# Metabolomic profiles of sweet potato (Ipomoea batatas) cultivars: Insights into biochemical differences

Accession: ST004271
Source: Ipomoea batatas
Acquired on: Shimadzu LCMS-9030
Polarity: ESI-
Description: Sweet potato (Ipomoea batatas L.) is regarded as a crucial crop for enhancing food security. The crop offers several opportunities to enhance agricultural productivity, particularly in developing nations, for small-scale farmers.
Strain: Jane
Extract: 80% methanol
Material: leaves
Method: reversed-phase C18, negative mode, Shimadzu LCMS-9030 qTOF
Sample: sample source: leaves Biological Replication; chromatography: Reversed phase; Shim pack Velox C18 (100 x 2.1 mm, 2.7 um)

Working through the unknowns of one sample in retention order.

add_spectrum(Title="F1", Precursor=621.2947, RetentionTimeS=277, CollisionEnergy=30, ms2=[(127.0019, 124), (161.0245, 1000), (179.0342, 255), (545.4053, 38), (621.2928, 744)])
C32H45O12-; most likely C32H46O12 as [M-H]-. No structure assigned. This scan alone may not settle the call. Estimated probability 0.86.
Annotated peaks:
m/z 621.2928 C32H45O12- precursor
m/z 179.0342 C9H7O4-
m/z 161.0245 C9H5O3-

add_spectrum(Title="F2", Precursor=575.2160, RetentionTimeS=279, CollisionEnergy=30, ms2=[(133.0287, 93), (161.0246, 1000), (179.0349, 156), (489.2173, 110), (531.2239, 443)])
Losses from the precursor: CO2 to 531.2239. Formula candidates: C26H39O12S- (100% of fragment height).

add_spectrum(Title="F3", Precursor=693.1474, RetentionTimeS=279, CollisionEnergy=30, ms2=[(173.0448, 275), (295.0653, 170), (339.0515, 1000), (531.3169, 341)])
C34H29O16-; most likely C34H30O16 as [M-H]-. No structure assigned. This scan alone may not settle the call. Estimated probability 0.89.
Annotated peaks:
m/z 339.0515 C18H11O7-
m/z 295.0653 C10H15O10-
m/z 173.0448 C7H9O5-

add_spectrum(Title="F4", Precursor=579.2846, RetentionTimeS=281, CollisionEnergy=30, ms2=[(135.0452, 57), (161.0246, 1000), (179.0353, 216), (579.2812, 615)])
Tentatively CC(C)C1(O)CCC2(C)C(OC3OC(COC(=O)C=Cc4ccc(O)c(O)c4)C(O)C(O)C3O)CCC(C)(O)C2C1 or a related isomer (C30H44O11, [M-H]-). Likely class: Prenol lipids. Estimated probability 0.51.
Annotated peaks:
m/z 579.2812 C30H43O11- precursor
m/z 179.0353 C9H7O4-
m/z 161.0246 C9H5O3-
m/z 135.0452 C8H7O2-
Ranked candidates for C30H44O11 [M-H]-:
CC(C)C1(O)CCC2(C)C(OC3OC(COC(=O)C=Cc4ccc(O)c(O)c4)C(O)C(O)C3O)CCC(C)(O)C2C1 (0.32)
CC(C)C1CCC2(C)C(O)CCC(C)(O)C2C1OC1OC(COC(=O)C=Cc2ccc(O)c(O)c2)C(O)C(O)C1O (in silico) (0.04)
other (0.64)

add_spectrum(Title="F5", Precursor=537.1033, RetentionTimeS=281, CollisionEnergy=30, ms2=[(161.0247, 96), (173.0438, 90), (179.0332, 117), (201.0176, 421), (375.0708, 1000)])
Likely 3,4-di-O-caffeoylquinic acid, O=C(C=Cc1ccc(O)c(O)c1)OC1CC(O)(C(=O)O)CC(O)C1OC(=O)C=Cc1ccc(O)c(O)c1 (C25H24O12, [M+Na-2H]-). Likely class: Organooxygen compounds. Another ion of the same compound would help confirm this. Estimated probability 0.72.
Annotated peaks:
m/z 201.0176 C9H6NaO4-
m/z 161.0247 C9H5O3- from *C(=O)C=Cc1ccc(O)c(O)c1

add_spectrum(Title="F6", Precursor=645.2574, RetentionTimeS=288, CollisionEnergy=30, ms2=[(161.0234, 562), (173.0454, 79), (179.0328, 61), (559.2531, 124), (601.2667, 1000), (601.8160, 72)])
Tentative composition C33H41O13-. Estimated probability 0.67.
Annotated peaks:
m/z 601.2667 C32H41O11- (loss of CO2)
m/z 559.2531 C30H39O10- (loss of C3H2O3)
m/z 173.0454 C7H9O5-
m/z 161.0234 C9H5O3-

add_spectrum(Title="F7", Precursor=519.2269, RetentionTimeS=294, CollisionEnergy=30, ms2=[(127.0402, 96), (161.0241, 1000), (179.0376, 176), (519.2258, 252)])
Tentative composition C27H35O10-. This scan alone may not settle the call. Estimated probability 0.70.
Annotated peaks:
m/z 519.2258 C27H35O10- precursor
m/z 161.0241 C9H5O3-
m/z 127.0402 C6H7O3-

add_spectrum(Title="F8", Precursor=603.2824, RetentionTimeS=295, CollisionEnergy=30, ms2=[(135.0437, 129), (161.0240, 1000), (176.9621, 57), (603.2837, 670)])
Tentative composition C32H43O11-. Another ion of the same compound would help confirm this. Estimated probability 0.79.
Annotated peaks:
m/z 603.2837 C32H43O11- precursor
m/z 161.0240 C9H5O3-

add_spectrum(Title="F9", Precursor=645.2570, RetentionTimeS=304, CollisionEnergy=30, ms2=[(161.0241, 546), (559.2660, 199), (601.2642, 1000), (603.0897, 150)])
Tentative composition C33H41O13-. Estimated probability 0.67.
Annotated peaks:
m/z 601.2642 C32H41O11- (loss of CO2)
m/z 161.0241 C9H5O3-

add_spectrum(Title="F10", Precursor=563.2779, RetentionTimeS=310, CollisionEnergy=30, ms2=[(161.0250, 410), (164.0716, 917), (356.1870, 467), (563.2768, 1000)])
Tentative composition C32H39N2O7-. This scan alone may not settle the call. Estimated probability 0.72.
Annotated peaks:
m/z 563.2768 C32H39N2O7- precursor
m/z 356.1870 C21H26NO4-
m/z 164.0716 C9H10NO2-
m/z 161.0250 C9H5O3-

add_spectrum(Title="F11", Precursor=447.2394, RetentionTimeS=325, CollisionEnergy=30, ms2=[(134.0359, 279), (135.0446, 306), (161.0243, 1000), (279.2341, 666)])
C25H35O7-; most likely C25H36O7 as [M-H]-. No structure assigned. This scan alone may not settle the call. Estimated probability 0.92.
Annotated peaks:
m/z 161.0243 C9H5O3-
m/z 135.0446 C8H7O2-

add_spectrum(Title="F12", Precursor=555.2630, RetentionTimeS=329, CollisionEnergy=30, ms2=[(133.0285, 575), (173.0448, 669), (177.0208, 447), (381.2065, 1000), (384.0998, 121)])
Formula candidates: C30H40N2O6P- (100% of fragment height).

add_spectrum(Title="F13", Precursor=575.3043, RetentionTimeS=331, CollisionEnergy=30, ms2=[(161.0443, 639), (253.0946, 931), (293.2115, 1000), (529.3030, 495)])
Tentatively the lipid MGMG 18:3;O (C27H46O10, [M+HCOO]-). This scan alone may not settle the call. Estimated probability 0.64.
Annotated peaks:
m/z 529.3030 C27H45O10- (loss of CH2O2)
m/z 293.2115 C18H29O3-
m/z 161.0443 C6H9O5-

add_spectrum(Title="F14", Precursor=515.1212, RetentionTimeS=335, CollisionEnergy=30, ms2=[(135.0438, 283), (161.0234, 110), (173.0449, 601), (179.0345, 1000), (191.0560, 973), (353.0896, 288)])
Likely 3,4-di-O-caffeoylquinic acid, O=C(C=Cc1ccc(O)c(O)c1)OC1CC(O)(C(=O)O)CC(O)C1OC(=O)C=Cc1ccc(O)c(O)c1 (C25H24O12, [M-H]-). Likely class: Organooxygen compounds. Estimated probability 0.70.
Annotated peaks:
m/z 191.0560 C7H11O6- quinate
m/z 179.0345 C9H7O4- caffeate
m/z 173.0449 C7H9O5-
m/z 161.0234 C9H5O3- from *C(=O)C=Cc1ccc(O)c(O)c1
Ranked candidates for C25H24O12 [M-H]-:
3,4-di-O-caffeoylquinic acid, O=C(C=Cc1ccc(O)c(O)c1)OC1CC(O)(C(=O)O)CC(O)C1OC(=O)C=Cc1ccc(O)c(O)c1 (0.70)
Isochlorogenic acid A, O=C(C=Cc1ccc(O)c(O)c1)OC1CC(O)(C(=O)O)CC(OC(=O)C=Cc2ccc(O)c(O)c2)C1O (0.05)
other (0.25)

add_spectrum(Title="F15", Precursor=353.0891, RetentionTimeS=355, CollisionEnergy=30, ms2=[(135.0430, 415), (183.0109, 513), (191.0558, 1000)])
Tentatively Chlorogenic Acid, O=C(C=Cc1ccc(O)c(O)c1)OC1CC(O)(C(=O)O)CC(O)C1O (C16H18O9, [M-H]-). This scan alone may not settle the call. Estimated probability 0.69.
Annotated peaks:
m/z 191.0558 C7H11O6- (loss of C9H6O3)
Ranked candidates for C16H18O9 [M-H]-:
Chlorogenic Acid, O=C(C=Cc1ccc(O)c(O)c1)OC1CC(O)(C(=O)O)CC(O)C1O (0.69)
1-Caffeoylquinic acid, O=C(C=Cc1ccc(O)c(O)c1)OC1(C(=O)O)CC(O)C(O)C(O)C1 (0.09)
Cryptochlorogenic acid, O=C(C=Cc1ccc(O)c(O)c1)OC1C(O)CC(O)(C(=O)O)CC1O (0.08)
other (0.14)

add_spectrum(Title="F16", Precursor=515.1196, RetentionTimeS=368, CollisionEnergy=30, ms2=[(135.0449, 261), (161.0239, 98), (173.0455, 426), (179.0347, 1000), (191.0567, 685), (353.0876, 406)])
Likely 3,4-di-O-caffeoylquinic acid, O=C(C=Cc1ccc(O)c(O)c1)OC1CC(O)(C(=O)O)CC(O)C1OC(=O)C=Cc1ccc(O)c(O)c1 (C25H24O12, [M-H]-). Likely class: Organooxygen compounds. Estimated probability 0.70.
Annotated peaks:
m/z 353.0876 C16H17O9- (loss of C9H6O3)
m/z 191.0567 C7H11O6- quinate
m/z 179.0347 C9H7O4- caffeate
m/z 173.0455 C7H9O5-
m/z 161.0239 C9H5O3- from *C(=O)C=Cc1ccc(O)c(O)c1
m/z 135.0449 C8H7O2- from *C=Cc1ccc(O)c(O)c1
Ranked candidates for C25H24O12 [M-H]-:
3,4-di-O-caffeoylquinic acid, O=C(C=Cc1ccc(O)c(O)c1)OC1CC(O)(C(=O)O)CC(O)C1OC(=O)C=Cc1ccc(O)c(O)c1 (0.70)
Isochlorogenic acid A, O=C(C=Cc1ccc(O)c(O)c1)OC1CC(O)(C(=O)O)CC(OC(=O)C=Cc2ccc(O)c(O)c2)C1O (0.05)
other (0.25)

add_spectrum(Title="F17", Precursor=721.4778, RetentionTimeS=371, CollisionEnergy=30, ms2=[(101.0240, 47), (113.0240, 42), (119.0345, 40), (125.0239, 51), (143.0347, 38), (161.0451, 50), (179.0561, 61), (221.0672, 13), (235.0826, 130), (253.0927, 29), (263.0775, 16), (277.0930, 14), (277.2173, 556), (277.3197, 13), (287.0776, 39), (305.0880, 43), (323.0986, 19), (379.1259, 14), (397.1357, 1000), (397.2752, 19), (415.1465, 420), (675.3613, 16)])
Formula candidates: C36H70N2O10P- (98% of fragment height). The spectrum may be mixed.

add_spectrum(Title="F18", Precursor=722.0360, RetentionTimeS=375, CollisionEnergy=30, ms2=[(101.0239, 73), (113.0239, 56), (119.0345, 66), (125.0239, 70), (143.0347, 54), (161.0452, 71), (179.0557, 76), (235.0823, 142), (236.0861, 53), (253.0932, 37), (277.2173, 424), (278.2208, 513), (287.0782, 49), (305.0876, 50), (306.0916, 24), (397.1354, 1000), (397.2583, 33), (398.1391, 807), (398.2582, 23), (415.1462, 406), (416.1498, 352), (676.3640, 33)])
Low-mass fragments fit 113.0239 C5H5O3-, 101.0239 C4H5O3-. The spectrum may be mixed.

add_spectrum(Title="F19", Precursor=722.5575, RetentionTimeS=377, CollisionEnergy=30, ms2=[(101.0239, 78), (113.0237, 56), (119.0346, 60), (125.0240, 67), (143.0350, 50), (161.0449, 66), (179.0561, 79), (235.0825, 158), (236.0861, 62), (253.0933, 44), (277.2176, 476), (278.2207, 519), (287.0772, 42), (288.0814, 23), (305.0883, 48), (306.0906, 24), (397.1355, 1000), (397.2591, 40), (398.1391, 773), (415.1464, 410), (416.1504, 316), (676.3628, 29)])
Low-mass fragments fit 113.0237 C5H5O3-, 101.0239 C4H5O3-. The spectrum may be mixed.

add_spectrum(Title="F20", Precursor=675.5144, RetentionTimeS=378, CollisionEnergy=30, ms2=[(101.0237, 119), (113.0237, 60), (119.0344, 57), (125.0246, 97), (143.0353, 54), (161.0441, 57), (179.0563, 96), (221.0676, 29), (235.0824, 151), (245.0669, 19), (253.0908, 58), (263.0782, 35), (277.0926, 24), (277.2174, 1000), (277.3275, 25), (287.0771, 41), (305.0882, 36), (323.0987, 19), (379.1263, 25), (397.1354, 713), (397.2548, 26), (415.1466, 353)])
Low-mass fragments fit 125.0246 C6H5O3-, 113.0237 C5H5O3-, 101.0237 C4H5O3-. The spectrum may be mixed.

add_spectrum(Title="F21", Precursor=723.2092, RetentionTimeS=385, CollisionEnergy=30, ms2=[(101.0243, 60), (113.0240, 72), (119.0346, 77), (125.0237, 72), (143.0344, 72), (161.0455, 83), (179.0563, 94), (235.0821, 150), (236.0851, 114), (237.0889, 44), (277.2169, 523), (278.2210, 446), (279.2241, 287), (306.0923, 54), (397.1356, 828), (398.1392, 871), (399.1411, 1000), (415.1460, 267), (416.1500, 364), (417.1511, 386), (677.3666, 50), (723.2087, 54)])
Low-mass fragments fit 113.0240 C5H5O3-, 101.0243 C4H5O3-. The spectrum may be mixed.

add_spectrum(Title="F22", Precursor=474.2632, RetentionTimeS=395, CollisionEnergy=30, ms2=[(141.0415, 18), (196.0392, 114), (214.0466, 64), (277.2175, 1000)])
Likely the lipid LPE 18:3 (C23H42NO7P, [M-H]-). Estimated probability 0.87.
Annotated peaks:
m/z 277.2175 C18H29O2- (loss of C5H12NO5P)
